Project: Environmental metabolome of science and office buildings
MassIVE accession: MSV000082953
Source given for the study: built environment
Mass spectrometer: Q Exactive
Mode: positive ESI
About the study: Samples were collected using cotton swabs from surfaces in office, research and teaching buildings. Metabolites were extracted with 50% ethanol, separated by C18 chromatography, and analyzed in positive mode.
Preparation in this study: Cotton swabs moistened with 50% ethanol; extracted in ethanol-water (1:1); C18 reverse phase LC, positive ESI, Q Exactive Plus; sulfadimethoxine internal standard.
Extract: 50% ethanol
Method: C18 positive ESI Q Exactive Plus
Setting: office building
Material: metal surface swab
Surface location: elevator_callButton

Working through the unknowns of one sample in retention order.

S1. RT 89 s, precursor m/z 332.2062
105.0335 7 C7H5O+ | 113.0594 4 | 137.0596 24 C8H9O2+ |
149.0595 100 C9H9O2+ | 150.0630 6 | 167.0700 29 C9H11O3+ |
288.0991 3 | 308.9000 3 | 332.2093 2 C16H30NO6+ (precursor)
Interpretation: Ion C16H30NO6+, likely [M+NH4]+ of C16H26O6; structure open. This scan alone may not settle the call. (p = 0.72)

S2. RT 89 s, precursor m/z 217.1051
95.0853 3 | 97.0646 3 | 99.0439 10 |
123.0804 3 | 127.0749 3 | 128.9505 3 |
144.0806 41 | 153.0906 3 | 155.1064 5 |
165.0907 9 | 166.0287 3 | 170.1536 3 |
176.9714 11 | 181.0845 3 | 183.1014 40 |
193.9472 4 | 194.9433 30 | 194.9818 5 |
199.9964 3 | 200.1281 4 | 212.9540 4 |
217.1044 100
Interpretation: By mass alone: 155.1064 C9H15O2+, 127.0749 C7H11O2+, 123.0804 C8H11O+, 99.0439 C5H7O2+, 97.0646 C6H9O+, 95.0853 C7H11+.

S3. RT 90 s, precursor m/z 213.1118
84.9596 10 | 88.0756 18 | 93.0699 11 C7H9+ |
95.0855 17 C7H11+ | 107.0490 11 C7H7O+ | 107.0854 14 C8H11+ |
131.9297 24 | 135.0804 20 C9H11O+ (loss of C2H6O3) | 140.0468 10 C7H8O3+• |
149.0960 16 C10H13O+ (loss of CH2O2 + H2O) | 149.9402 100 | 153.0908 30 C9H13O2+ (loss of C2H4O2) |
155.0701 23 C8H11O3+ (loss of C3H6O) | 163.0389 18 | 167.0701 20 C9H11O3+ (loss of C2H6O) |
167.1063 10 C10H15O2+ (loss of CH2O2) | 167.9509 11 | 171.0993 12 |
172.9561 12 | 177.0904 14 C11H13O2+ (loss of 2 H2O) | 195.1007 25 C11H15O3+ (loss of H2O) |
213.1098 25 C11H17O4+ (precursor)
Interpretation: Ion C11H17O4+, likely [M+H]+ of C11H16O4; structure open. (p = 0.79)

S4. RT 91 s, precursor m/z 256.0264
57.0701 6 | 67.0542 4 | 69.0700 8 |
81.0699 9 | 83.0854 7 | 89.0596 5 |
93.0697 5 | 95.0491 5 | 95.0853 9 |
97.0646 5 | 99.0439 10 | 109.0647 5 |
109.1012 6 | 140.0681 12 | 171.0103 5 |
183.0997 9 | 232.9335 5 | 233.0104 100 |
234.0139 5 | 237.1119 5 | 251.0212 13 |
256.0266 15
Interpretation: By mass alone: 99.0439 C5H7O2+, 97.0646 C6H9O+, 95.0491 C6H7O+, 93.0697 C7H9+, 81.0699 C6H9+.

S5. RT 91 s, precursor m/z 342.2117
69.0335 3 | 81.0333 3 | 87.0440 5 C4H7O2+ |
89.0595 11 C4H9O2+ | 103.0388 18 C4H7O3+ | 105.0334 65 C7H5O+ |
131.0704 3 | 133.0855 7 C6H13O3+ | 140.0464 6 |
155.0702 3 | 163.0752 100 C10H11O2+ | 177.1125 2 |
181.0494 92 C9H9O4+ | 199.0599 2 | 297.1544 16 C12H25O8+ (loss of C2H7N) |
325.0888 4
Interpretation: Ion C14H32NO8+, likely [M+NH4]+ of C14H28O8; structure open. This scan alone may not settle the call. (p = 0.88)

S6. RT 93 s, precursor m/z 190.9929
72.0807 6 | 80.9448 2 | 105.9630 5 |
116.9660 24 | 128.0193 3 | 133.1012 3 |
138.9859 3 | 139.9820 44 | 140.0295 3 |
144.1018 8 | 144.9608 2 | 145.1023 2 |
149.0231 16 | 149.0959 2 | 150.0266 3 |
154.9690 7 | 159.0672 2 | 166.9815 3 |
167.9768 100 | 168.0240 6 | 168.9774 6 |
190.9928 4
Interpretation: Likely inorganic or metal-containing ion. (p = 0.80)

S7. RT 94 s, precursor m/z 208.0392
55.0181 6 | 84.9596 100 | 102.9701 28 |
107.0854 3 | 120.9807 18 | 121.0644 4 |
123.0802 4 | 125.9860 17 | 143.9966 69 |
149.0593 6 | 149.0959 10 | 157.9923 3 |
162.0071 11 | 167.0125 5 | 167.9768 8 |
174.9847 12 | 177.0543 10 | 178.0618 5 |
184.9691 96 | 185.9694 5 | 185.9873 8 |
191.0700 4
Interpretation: By mass alone: 55.0181 C3H3O+.

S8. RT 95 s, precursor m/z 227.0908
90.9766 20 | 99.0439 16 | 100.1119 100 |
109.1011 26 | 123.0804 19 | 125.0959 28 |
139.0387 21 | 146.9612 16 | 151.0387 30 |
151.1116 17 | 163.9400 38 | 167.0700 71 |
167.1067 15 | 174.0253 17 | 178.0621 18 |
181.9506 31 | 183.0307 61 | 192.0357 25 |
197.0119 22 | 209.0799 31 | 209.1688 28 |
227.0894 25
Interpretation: Ion C11H15O5+, likely [M+H]+ of C11H14O5; structure open.

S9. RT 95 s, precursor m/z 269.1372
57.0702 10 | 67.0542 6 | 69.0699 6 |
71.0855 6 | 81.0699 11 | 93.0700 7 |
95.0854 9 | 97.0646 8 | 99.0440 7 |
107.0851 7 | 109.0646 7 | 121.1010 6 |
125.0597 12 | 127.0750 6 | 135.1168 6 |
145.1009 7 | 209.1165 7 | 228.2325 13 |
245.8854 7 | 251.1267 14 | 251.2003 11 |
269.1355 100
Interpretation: Losses from the precursor: H2O to 251.1267, C2H4O2 to 209.1165, C6H10O5 to 107.0851. By mass alone: 145.1009 C11H13+, 135.1168 C10H15+, 127.0750 C7H11O2+, 125.0597 C7H9O2+, 121.1010 C9H13+, 109.0646 C7H9O+, 107.0851 C8H11+, 99.0440 C5H7O2+, 97.0646 C6H9O+, 95.0854 C7H11+, 93.0700 C7H9+, 81.0699 C6H9+, 71.0855 C5H11+, 69.0699 C5H9+, 67.0542 C5H7+, 57.0702 C4H9+.

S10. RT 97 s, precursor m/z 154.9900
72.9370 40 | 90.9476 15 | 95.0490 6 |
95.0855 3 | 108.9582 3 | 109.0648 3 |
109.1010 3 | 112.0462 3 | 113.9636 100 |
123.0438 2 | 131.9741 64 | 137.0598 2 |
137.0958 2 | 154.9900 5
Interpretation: Likely inorganic or metal-containing ion. (p = 0.80)

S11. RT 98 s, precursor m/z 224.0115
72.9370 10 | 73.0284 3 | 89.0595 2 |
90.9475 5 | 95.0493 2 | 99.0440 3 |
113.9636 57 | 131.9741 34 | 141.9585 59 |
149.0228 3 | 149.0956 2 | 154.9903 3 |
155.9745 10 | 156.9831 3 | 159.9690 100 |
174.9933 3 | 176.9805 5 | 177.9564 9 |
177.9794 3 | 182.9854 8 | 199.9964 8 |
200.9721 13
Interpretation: Likely inorganic or metal-containing ion. (p = 0.80)

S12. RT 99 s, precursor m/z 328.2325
89.0596 81 C4H9O2+ | 90.0631 2 | 107.0699 2 |
133.0858 56 C6H13O3+ | 134.0893 2 | 177.1119 21 C8H17O4+ |
195.1227 4 C8H19O5+ | 226.8936 3 | 239.1481 4 C10H23O6+ (loss of C4H11NO) |
264.8723 5 | 282.8835 4 | 283.1747 100 C12H27O7+ (loss of C2H7N) |
284.1787 7 | 328.2326 10 C14H34NO7+ (precursor)
Interpretation: [M+NH4]+ of C14H30O7; best candidate, uncertain: CCOCCOCCOCCOCCOCCOCCO. Likely class: Organooxygen compounds. (p = 0.62).
Candidates for C14H30O7 [M+NH4]+, with the chance of each: CCOCCOCCOCCOCCOCCOCCO, p=0.62 | something else, p=0.38

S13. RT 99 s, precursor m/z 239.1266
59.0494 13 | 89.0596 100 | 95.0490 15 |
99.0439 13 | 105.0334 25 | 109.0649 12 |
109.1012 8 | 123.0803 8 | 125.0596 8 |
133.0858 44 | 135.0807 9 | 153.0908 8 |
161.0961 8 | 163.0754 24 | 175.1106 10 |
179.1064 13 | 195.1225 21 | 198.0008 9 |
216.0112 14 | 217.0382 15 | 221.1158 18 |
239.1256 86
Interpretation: Losses from the precursor: H2O to 221.1158, C2H4O2 to 179.1064, CH2O2 + H2O to 175.1106. By mass alone: 153.0908 C9H13O2+, 135.0807 C9H11O+, 133.0858 C6H13O3+, 125.0596 C7H9O2+, 123.0803 C8H11O+, 109.1012 C8H13+, 109.0649 C7H9O+, 99.0439 C5H7O2+, 95.0490 C6H7O+, 89.0596 C4H9O2+, 59.0494 C3H7O+. Often a marker: 133.0858 (polyethylene glycol unit), 89.0596 (polyethylene glycol unit); isomers are possible.

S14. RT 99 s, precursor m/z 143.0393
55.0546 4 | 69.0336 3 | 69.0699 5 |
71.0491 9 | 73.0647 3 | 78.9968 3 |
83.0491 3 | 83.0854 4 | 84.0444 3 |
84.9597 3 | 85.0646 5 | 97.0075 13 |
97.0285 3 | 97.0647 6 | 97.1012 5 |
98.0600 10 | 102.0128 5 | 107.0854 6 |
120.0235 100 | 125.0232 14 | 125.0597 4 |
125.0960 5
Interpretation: By mass alone: 98.0600 C5H8NO+, 97.0647 C6H9O+, 71.0491 C4H7O+, 69.0699 C5H9+.

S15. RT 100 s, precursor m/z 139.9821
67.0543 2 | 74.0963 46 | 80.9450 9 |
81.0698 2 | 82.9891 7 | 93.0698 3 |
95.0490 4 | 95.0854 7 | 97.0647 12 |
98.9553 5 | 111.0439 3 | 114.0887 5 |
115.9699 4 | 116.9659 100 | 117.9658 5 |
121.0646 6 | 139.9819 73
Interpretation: Unknown.

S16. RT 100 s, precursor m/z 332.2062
105.0334 7 C7H5O+ | 113.0596 4 | 137.0595 27 C8H9O2+ |
149.0595 100 C9H9O2+ | 150.0626 6 | 167.0700 34 C9H11O3+ |
288.0987 4 | 308.9006 3 | 332.2095 3 C16H30NO6+ (precursor)
Interpretation: Ion C16H30NO6+, likely [M+NH4]+ of C16H26O6; structure open. This scan alone may not settle the call. (p = 0.72)

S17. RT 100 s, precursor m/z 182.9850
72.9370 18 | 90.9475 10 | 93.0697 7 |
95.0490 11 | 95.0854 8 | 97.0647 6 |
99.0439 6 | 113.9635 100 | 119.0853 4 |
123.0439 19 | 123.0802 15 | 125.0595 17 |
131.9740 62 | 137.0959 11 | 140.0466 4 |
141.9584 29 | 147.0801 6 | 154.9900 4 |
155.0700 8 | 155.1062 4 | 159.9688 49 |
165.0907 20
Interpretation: Probably not a sample metabolite as such: iron adduct ion, FeC5H7N2O2+. This scan alone may not settle the call. (p = 0.92)

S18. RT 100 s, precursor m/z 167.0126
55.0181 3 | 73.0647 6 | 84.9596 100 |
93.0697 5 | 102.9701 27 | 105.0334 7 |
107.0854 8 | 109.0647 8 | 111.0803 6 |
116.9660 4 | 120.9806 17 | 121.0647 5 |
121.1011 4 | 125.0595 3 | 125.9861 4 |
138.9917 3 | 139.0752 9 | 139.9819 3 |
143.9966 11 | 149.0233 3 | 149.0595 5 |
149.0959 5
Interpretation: Likely inorganic or metal-containing ion. (p = 0.80)

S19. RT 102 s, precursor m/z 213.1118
85.0646 13 C5H9O+ | 88.0756 25 | 93.0698 17 C7H9+ |
95.0855 20 C7H11+ | 107.0490 32 C7H7O+ | 107.0854 16 C8H11+ |
131.9296 26 | 135.0803 37 C9H11O+ (loss of C2H6O3) | 140.0466 15 C7H8O3+• |
149.0958 17 C10H13O+ (loss of CH2O2 + H2O) | 149.9402 100 | 153.0907 29 C9H13O2+ (loss of C2H4O2) |
155.0700 29 C8H11O3+ (loss of C3H6O) | 163.0387 25 | 163.0750 25 C10H11O2+ (loss of CH6O2) |
167.0700 76 C9H11O3+ (loss of C2H6O) | 167.1062 12 C10H15O2+ (loss of CH2O2) | 171.0989 11 |
172.9558 11 | 177.0909 17 C11H13O2+ (loss of 2 H2O) | 195.1010 42 C11H15O3+ (loss of H2O) |
213.1093 26 C11H17O4+ (precursor)
Interpretation: Ion C11H17O4+, likely [M+H]+ of C11H16O4; structure open. (p = 0.97)

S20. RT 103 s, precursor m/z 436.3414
57.0700 5 C4H9+ | 71.0854 14 C5H11+ | 89.0595 6 |
140.0679 5 | 149.0231 100 C8H5O3+ | 159.0672 3 |
167.0332 16 C8H7O4+ | 214.8350 3 | 247.1102 3 |
276.9316 3 | 356.4045 3
Interpretation: Ion C26H46NO4+, likely [M+NH4]+ of C26H42O4; structure open. Likely class: Benzene and substituted derivatives. (p = 0.92).
Candidates for C26H42O4 [M+NH4]+, with the chance of each: Dinonyl phthalate, CCCCCCCCCOC(=O)c1ccccc1C(=O)OCCCCCCCCC, p=0.11 | Octyl decyl phthalate, CCCCCCCCCCOC(=O)c1ccccc1C(=O)OCCCCCCCC, p=0.05 | 1-O-heptyl 2-O-undecyl benzene-1,2-dicarboxylate, CCCCCCCCCCCOC(=O)c1ccccc1C(=O)OCCCCCCC, p=0.04 | bis(2-ethylheptyl) benzene-1,2-dicarboxylate, CCCCCC(CC)COC(=O)c1ccccc1C(=O)OCC(CC)CCCCC, p=0.03 | something else, p=0.77

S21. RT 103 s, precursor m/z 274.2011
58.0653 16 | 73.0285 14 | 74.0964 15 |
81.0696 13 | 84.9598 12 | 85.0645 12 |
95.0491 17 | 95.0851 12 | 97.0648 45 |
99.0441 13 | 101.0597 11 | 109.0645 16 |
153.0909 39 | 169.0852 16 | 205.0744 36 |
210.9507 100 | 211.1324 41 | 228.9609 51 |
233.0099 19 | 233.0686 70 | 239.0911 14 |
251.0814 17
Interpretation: Ion formula C14H28NO4+; adduct and structure open. This scan alone may not settle the call. Much of the strong signal is not assigned to this ion.

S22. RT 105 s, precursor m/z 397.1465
84.9611 2 | 140.0675 7 | 156.0747 2 |
167.0700 23 C9H11O3+ | 184.0726 3 C9H12O4+• | 185.0404 6 |
234.0858 18 C11H15NaO4+• | 235.0936 18 C11H16NaO4+ | 332.9360 3 |
362.7998 2 | 397.1442 100 C17H26NaO9+ (precursor)
Interpretation: [M+Na]+ of C17H26O9; a weak lead is Dihydrosyringin, COc1cc(CCCO)cc(OC)c1OC1OC(CO)C(O)C(O)C1O or something close to it. (p = 0.50).
Candidates for C17H26O9 [M+Na]+, with the chance of each: Dihydrosyringin, COc1cc(CCCO)cc(OC)c1OC1OC(CO)C(O)C(O)C1O, p=0.41 | something else, p=0.59
